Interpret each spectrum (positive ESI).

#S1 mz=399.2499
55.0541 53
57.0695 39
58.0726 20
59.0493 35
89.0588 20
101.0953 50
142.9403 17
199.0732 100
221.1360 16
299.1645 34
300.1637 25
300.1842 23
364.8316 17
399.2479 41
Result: Likely Tri(butoxyethyl)phosphate, CCCCOCCOP(=O)(OCCOCCCC)OCCOCCCC (C18H39O7P, [M+H]+). Class: Organic phosphoric acids and derivatives. Confidence 0.87. RT 408 s.
Possible structures for C18H39O7P [M+H]+ (probability): Tri(butoxyethyl)phosphate, CCCCOCCOP(=O)(OCCOCCCC)OCCOCCCC (0.87); other (0.13)
Assigned peaks: 399.2479 C18H40O7P+ (precursor); 199.0732 C6H16O5P+; 101.0953 C6H13O+; 89.0588 C4H9O2+; 59.0493 C3H7O+; 57.0695 C4H9+; 55.0541 C4H7+

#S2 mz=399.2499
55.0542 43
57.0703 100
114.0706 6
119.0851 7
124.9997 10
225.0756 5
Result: Likely Tri(butoxyethyl)phosphate, CCCCOCCOP(=O)(OCCOCCCC)OCCOCCCC (C18H39O7P, [M+H]+). Confidence 0.75. RT 409 s.
Possible structures for C18H39O7P [M+H]+ (probability): Tri(butoxyethyl)phosphate, CCCCOCCOP(=O)(OCCOCCCC)OCCOCCCC (0.75); tris[2-(2-methylpropoxy)ethyl] phosphate, CC(C)COCCOP(=O)(OCCOCC(C)C)OCCOCC(C)C (0.04); tris[2-[(2-methylpropan-2-yl)oxy]ethyl] phosphate, CC(C)(C)OCCOP(=O)(OCCOC(C)(C)C)OCCOC(C)(C)C (0.03); other (0.18)
Assigned peaks: 124.9997 C2H6O4P+; 119.0851 C9H11+; 57.0703 C4H9+; 55.0542 C4H7+

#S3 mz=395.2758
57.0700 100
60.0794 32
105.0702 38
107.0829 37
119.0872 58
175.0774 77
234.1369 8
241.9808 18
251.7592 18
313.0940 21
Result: Fragments with one fitting formula: 105.0702 C8H9+, 57.0700 C4H9+. RT 409 s.

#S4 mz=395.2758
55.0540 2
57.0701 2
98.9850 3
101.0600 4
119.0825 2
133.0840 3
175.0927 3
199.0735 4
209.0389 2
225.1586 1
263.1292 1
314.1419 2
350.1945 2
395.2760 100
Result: Fragments with one fitting formula: 101.0600 C5H9O2+, 57.0701 C4H9+, 55.0540 C4H7+. RT 412 s.

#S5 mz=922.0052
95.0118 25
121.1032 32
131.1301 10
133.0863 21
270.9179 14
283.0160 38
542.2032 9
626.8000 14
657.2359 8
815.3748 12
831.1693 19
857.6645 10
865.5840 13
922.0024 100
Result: Fragments with one fitting formula: 133.0863 C6H13O3+, 95.0118 C5H3O2+. RT 413 s.

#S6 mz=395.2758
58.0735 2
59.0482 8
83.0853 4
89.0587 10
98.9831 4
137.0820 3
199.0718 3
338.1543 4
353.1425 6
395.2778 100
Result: Fragments with one fitting formula: 89.0587 C4H9O2+, 83.0853 C6H11+, 59.0482 C3H7O+. RT 414 s.

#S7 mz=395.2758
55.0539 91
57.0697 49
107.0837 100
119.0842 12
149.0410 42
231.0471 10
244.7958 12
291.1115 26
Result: Fragments with one fitting formula: 57.0697 C4H9+, 55.0539 C4H7+. RT 416 s.

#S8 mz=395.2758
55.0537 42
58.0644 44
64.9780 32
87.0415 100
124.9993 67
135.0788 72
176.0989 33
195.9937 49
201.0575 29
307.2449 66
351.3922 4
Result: Fragments with one fitting formula: 58.0644 C3H8N+, 55.0537 C4H7+. RT 420 s.

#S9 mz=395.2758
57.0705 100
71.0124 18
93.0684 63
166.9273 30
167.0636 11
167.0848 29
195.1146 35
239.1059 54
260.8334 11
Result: Fragments with one fitting formula: 71.0124 C3H3O2+, 57.0705 C4H9+. RT 421 s.

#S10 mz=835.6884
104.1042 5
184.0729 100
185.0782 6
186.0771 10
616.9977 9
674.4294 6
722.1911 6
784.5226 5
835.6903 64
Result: The ion is C46H96N2O8P+. This scan alone may not settle the call. Confidence 0.96. RT 423 s.
Assigned peaks: 835.6903 C46H96N2O8P+ (precursor); 184.0729 C5H15NO4P+

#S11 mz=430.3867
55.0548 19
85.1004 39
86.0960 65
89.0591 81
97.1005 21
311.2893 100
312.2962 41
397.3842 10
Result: Fragments with one fitting formula: 97.1005 C7H13+, 89.0591 C4H9O2+, 86.0960 C5H12N+, 85.1004 C6H13+, 55.0548 C4H7+. RT 424 s.

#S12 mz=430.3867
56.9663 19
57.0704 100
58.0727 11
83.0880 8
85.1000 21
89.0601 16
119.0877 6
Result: Fragments with one fitting formula: 89.0601 C4H9O2+, 85.1000 C6H13+, 57.0704 C4H9+. Ranked ion formulas (unconfirmed): C25H52NO4+, score 0.40. RT 424 s.

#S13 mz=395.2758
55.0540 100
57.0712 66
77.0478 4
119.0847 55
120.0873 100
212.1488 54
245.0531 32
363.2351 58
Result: Fragments with one fitting formula: 119.0847 C9H11+, 55.0540 C4H7+. RT 424 s.

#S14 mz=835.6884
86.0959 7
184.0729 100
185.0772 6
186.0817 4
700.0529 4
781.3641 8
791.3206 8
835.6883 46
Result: The ion is C46H96N2O8P+. Class: Glycerophospholipids. Confidence 0.99. RT 425 s.
Assigned peaks: 835.6883 C46H96N2O8P+ (precursor); 184.0729 C5H15NO4P+; 86.0959 C5H12N+

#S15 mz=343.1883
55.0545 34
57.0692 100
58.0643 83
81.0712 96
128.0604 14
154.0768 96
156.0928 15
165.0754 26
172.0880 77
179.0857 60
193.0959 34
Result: Fragments with one fitting formula: 58.0643 C3H8N+, 57.0692 C4H9+, 55.0545 C4H7+. RT 427 s.

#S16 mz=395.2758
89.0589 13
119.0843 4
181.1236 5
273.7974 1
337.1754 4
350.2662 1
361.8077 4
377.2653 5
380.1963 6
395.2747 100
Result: Mass differences fit H2O to 377.2653. Fragments with one fitting formula: 89.0589 C4H9O2+. RT 428 s.

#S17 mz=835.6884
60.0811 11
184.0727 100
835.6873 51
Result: Ion formula probably C46H96N2O8P+. Confidence 0.75. RT 428 s.
Assigned peaks: 835.6873 C46H96N2O8P+ (precursor); 184.0727 C5H15NO4P+; 60.0811 C3H10N+

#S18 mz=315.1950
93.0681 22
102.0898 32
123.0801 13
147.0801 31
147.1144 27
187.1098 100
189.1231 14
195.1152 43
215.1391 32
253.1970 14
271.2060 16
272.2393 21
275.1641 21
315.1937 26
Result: Ion C20H27O3+, likely [M+H]+ of C20H26O3; structure open. Some main peaks are unassigned, so the spectrum may be mixed. RT 428 s.

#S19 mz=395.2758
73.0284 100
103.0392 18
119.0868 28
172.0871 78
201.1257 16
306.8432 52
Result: Fragments with one fitting formula: 103.0392 C4H7O3+, 73.0284 C3H5O2+. RT 429 s.

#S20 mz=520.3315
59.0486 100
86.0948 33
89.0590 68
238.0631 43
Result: Likely undecaethylene glycol, OCCOCCOCCOCCOCCOCCOCCOCCOCCOCCOCCO (C22H46O12, [M+NH4]+). This scan alone may not settle the call. Confidence 0.81. RT 429 s.
Possible structures for C22H46O12 [M+NH4]+ (probability): undecaethylene glycol, OCCOCCOCCOCCOCCOCCOCCOCCOCCOCCOCCO (0.81); CCOC(O)COCCOCCOCCOCCOCCOCCOCCOCCOCCO (0.06); other (0.13)
Assigned peaks: 89.0590 C4H9O2+; 59.0486 C3H7O+

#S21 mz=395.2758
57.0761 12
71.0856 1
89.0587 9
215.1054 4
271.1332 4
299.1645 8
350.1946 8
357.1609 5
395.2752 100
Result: Fragments with one fitting formula: 89.0587 C4H9O2+, 71.0856 C5H11+. RT 430 s.

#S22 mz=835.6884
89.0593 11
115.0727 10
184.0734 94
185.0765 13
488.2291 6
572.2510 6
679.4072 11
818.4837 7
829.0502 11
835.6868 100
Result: Ion formula probably C46H96N2O8P+. Confidence 0.65. RT 430 s.
Assigned peaks: 835.6868 C46H96N2O8P+ (precursor); 184.0734 C5H15NO4P+

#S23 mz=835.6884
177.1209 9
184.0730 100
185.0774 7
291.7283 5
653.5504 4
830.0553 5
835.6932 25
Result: The ion is C46H96N2O8P+. Confidence 0.99. RT 431 s.
Assigned peaks: 835.6932 C46H96N2O8P+ (precursor); 653.5504 C36H78O7P+ (C10H18N2O lost); 184.0730 C5H15NO4P+

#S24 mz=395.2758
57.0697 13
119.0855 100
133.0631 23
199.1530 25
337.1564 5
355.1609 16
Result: Fragments with one fitting formula: 119.0855 C9H11+, 57.0697 C4H9+. RT 431 s.

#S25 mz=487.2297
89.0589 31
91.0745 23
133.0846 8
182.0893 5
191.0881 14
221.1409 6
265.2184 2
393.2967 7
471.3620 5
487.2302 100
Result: Fragments with one fitting formula: 91.0745 C4H11O2+, 89.0589 C4H9O2+. RT 432 s.

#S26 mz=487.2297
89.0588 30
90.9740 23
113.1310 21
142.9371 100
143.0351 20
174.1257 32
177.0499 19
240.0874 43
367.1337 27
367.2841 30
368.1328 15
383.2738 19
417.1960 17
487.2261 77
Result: Fragments with one fitting formula: 89.0588 C4H9O2+. RT 432 s.

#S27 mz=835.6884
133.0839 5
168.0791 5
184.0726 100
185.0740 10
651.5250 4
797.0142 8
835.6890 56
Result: Ion formula probably C46H96N2O8P+. This scan alone may not settle the call. Confidence 0.88. RT 432 s.
Assigned peaks: 835.6890 C46H96N2O8P+ (precursor); 184.0726 C5H15NO4P+; 168.0791 C5H15NO3P+

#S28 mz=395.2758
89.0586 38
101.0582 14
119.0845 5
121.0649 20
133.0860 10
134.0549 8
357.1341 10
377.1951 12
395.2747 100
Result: Fragments with one fitting formula: 133.0860 C6H13O3+, 121.0649 C8H9O+, 89.0586 C4H9O2+. RT 433 s.

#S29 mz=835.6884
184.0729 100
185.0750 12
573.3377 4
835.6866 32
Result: Ion formula probably C46H96N2O8P+. This scan alone may not settle the call. Confidence 0.88. RT 433 s.
Assigned peaks: 835.6866 C46H96N2O8P+ (precursor); 184.0729 C5H15NO4P+

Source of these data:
MS platform: 6545 Q-TOF LC/MS
Run type: blank
Method: methanol blank
Data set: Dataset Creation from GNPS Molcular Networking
